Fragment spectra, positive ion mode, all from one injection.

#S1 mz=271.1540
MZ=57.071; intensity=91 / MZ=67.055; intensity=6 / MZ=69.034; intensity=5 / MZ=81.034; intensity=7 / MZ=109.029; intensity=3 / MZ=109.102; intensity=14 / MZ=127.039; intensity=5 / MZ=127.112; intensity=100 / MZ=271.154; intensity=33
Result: Fragments with one fitting formula: 127.112 C8H15O+, 109.102 C8H13+. No formula scored well. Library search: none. Observed at 153 s.

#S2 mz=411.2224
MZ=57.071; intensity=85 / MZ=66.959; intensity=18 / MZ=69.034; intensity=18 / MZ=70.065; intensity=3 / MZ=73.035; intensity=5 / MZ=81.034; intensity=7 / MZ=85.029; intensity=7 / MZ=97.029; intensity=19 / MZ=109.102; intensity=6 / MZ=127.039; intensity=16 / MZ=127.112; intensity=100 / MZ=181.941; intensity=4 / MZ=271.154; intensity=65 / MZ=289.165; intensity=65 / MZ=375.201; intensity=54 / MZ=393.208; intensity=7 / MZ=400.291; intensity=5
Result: Fragments with one fitting formula: 127.112 C8H15O+, 127.039 C6H7O3+, 97.029 C5H5O2+, 85.029 C4H5O2+. No formula scored well. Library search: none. Observed at 153 s.

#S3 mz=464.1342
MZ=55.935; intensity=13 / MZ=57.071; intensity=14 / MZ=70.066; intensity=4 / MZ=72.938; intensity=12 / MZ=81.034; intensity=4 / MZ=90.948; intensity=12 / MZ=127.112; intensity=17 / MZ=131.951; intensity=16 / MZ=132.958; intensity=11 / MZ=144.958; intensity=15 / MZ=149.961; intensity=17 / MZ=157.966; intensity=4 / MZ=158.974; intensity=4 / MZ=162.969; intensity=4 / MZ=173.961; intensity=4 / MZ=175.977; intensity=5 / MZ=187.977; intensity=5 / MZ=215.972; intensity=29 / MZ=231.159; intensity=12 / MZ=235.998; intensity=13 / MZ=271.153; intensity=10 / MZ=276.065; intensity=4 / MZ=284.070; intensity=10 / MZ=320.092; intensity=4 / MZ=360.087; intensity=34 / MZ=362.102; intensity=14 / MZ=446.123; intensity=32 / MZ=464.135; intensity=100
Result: Fragments with one fitting formula: 127.112 C8H15O+, 70.066 C4H8N+. No formula scored well. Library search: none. Observed at 153 s.

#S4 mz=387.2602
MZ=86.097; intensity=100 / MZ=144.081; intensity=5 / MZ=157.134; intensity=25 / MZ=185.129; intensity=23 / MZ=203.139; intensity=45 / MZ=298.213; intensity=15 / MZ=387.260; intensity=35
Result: Fragments with one fitting formula: 157.134 C8H17N2O+, 144.081 C10H10N+, 86.097 C5H12N+. No formula scored well. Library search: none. Observed at 155 s.

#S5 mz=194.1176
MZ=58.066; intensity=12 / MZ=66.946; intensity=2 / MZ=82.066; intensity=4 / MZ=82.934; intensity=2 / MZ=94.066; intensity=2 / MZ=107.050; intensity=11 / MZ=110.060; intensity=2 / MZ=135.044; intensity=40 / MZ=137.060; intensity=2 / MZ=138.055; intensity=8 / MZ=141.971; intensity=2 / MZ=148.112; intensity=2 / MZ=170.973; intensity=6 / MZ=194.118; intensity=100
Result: Fragments with one fitting formula: 138.055 C7H8NO2+, 107.050 C7H7O+, 94.066 C6H8N+, 82.066 C5H8N+. No formula scored well. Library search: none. Observed at 159 s.

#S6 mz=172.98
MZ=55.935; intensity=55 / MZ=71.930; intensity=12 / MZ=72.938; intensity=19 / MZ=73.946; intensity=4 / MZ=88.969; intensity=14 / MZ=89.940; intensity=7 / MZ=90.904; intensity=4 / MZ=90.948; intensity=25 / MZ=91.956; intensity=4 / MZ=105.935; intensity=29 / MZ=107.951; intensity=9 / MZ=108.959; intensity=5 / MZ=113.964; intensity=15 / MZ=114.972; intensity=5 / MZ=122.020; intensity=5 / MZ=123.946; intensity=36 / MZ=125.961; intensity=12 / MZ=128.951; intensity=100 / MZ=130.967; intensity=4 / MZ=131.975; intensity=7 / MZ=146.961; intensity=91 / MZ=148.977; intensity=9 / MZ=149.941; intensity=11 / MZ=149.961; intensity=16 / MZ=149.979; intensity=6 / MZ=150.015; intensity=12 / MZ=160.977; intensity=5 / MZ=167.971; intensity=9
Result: Likely inorganic or metal-containing ion. Observed at 160 s.

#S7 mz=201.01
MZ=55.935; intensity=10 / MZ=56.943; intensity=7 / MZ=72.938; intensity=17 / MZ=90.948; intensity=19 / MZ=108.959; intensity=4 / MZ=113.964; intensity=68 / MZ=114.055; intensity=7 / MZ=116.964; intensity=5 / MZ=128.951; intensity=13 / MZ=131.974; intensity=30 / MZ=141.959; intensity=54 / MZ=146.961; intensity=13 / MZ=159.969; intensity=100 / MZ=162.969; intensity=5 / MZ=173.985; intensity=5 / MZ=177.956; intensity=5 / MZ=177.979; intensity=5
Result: Likely inorganic or metal-containing ion. Observed at 162 s.

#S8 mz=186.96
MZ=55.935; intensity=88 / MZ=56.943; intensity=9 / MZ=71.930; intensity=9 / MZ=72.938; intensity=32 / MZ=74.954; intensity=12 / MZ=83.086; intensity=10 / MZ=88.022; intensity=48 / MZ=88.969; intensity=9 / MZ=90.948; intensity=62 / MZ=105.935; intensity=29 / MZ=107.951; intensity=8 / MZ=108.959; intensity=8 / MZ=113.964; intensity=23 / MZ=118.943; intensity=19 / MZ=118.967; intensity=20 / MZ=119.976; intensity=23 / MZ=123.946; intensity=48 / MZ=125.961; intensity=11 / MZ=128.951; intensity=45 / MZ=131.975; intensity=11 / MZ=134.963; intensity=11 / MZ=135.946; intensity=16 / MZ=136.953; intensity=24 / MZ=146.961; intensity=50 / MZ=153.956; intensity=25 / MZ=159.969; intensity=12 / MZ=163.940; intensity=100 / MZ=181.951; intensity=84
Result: Likely inorganic or metal-containing ion. Observed at 162 s.

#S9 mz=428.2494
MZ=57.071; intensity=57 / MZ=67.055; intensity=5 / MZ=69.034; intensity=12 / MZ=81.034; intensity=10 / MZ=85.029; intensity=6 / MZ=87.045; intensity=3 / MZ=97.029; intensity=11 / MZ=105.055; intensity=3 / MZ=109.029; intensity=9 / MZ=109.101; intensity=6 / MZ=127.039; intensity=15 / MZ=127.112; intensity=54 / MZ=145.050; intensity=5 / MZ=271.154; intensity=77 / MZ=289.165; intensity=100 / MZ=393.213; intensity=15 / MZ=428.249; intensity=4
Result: Fragments with one fitting formula: 145.050 C6H9O4+, 127.112 C8H15O+, 127.039 C6H7O3+, 109.101 C8H13+, 109.029 C6H5O2+, 97.029 C5H5O2+, 85.029 C4H5O2+. No formula scored well. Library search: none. Observed at 167 s.

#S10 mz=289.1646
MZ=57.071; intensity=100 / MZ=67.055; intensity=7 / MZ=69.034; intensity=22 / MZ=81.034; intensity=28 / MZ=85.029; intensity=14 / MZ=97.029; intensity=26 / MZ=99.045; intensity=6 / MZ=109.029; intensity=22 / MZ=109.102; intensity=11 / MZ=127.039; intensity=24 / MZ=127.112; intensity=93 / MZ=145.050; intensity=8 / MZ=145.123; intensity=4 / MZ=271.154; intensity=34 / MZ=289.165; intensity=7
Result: Fragments with one fitting formula: 145.050 C6H9O4+, 127.112 C8H15O+, 127.039 C6H7O3+, 109.102 C8H13+, 99.045 C5H7O2+, 97.029 C5H5O2+. No formula scored well. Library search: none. Observed at 167 s.

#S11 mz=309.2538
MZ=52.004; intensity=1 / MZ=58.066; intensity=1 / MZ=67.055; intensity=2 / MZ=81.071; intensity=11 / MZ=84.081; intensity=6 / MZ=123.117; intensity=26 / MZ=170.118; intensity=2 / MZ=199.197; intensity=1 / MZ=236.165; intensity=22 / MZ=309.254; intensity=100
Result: Fragments with one fitting formula: 170.118 C9H16NO2+, 123.117 C9H15+, 84.081 C5H10N+. No formula scored well. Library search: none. Observed at 172 s.

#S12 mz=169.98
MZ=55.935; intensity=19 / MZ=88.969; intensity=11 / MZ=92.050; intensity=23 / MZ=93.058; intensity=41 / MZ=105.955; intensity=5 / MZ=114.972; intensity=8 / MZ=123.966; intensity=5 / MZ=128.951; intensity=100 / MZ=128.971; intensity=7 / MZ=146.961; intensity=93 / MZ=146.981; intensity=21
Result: Likely inorganic or metal-containing ion. Observed at 173 s.

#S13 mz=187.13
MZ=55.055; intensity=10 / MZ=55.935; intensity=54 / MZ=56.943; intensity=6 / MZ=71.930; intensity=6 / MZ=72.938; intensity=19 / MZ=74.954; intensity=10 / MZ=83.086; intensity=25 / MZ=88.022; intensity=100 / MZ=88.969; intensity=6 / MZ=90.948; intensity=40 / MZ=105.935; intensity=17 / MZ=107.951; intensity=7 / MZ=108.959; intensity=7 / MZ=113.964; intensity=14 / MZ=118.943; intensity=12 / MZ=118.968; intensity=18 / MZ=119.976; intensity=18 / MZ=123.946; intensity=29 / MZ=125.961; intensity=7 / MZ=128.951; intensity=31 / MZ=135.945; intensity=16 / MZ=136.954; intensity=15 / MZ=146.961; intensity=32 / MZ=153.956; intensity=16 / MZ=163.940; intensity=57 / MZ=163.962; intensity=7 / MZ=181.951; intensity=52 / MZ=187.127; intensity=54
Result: Likely inorganic or metal-containing ion. Observed at 174 s.

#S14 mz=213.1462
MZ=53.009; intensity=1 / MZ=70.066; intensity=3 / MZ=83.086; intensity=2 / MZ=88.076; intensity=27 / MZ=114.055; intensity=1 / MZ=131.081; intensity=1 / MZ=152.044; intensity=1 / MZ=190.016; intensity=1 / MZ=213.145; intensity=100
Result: No formula scored well. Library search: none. Observed at 181 s.

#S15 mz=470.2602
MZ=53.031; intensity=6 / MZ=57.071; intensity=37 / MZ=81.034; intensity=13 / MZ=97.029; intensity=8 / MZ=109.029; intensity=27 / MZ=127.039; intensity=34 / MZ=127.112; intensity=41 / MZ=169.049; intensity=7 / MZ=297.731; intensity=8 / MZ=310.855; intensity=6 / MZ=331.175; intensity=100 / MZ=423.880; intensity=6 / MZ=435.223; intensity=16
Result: Fragments with one fitting formula: 127.112 C8H15O+, 127.039 C6H7O3+, 109.029 C6H5O2+, 97.029 C5H5O2+. No formula scored well. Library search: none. Observed at 183 s.

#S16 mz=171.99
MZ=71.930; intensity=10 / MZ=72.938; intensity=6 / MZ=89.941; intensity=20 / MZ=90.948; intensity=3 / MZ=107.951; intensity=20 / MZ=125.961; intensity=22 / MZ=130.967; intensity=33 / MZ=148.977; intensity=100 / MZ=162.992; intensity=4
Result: Likely inorganic or metal-containing ion. Observed at 184 s.

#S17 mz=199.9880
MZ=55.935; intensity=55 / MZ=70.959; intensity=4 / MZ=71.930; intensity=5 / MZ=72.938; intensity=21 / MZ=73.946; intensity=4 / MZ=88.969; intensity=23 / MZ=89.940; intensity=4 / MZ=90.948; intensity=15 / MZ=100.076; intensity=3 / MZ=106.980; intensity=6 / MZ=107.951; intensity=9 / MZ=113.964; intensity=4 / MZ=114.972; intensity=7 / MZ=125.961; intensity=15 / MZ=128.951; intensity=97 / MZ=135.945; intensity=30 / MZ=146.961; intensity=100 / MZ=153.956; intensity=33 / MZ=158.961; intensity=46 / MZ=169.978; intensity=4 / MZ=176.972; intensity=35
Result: Likely inorganic or metal-containing ion. Observed at 184 s.

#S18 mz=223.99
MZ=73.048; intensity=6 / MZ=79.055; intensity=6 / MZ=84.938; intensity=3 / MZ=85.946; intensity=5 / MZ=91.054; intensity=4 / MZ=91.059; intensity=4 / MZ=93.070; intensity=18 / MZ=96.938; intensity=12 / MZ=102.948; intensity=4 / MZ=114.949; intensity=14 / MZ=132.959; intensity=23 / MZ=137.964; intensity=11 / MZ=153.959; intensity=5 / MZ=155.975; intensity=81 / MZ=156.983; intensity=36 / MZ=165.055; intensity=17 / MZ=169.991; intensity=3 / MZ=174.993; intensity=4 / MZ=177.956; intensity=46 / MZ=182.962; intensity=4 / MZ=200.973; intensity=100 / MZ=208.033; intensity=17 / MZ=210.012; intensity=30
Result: Likely inorganic or metal-containing ion. Observed at 185 s.

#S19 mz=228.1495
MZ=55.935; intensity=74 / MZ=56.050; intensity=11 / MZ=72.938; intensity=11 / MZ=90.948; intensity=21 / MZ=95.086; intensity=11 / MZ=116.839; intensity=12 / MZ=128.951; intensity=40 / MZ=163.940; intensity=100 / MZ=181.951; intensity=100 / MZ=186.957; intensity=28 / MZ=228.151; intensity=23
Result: Likely inorganic or metal-containing ion. Observed at 186 s.

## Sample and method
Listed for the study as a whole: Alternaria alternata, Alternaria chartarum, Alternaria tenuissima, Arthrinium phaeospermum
Acquired on: Q Exactive Plus
Preparation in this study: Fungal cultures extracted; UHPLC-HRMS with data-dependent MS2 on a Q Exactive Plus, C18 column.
Method: UHPLC-HRMS ddMS2 C18 Q Exactive Plus
Study: environmental fungi dataset 01
Keywords: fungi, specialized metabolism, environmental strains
